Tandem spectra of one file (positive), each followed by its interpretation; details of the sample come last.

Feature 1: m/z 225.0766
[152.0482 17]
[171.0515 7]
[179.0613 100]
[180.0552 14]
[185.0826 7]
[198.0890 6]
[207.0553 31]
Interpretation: Ion C12H9N4O+, likely [M+H]+ of C12H8N4O; structure open. Eluted at 3.5 min.

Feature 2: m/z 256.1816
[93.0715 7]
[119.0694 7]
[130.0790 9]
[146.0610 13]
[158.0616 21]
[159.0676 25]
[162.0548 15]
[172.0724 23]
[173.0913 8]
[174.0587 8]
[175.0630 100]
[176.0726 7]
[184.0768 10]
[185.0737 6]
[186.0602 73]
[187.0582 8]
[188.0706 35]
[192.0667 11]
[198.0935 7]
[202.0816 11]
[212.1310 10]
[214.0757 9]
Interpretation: Reads as calcium adduct ion (CaC12H28N2O+). A better scan would help confirm this. Eluted at 4.0 min.

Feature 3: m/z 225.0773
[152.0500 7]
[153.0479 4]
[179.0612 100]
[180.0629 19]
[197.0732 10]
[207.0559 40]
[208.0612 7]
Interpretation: Best ion formula, uncertain: C12H9N4O+. Eluted at 3.4 min.

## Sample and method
Organism: Pseudomonas aeruginosa
MS platform: microTOF LC
Preparation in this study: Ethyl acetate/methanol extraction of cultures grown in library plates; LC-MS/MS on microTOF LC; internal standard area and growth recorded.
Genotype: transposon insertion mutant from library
Extract: ethyl acetate/methanol
Strain: PA14
Dataset: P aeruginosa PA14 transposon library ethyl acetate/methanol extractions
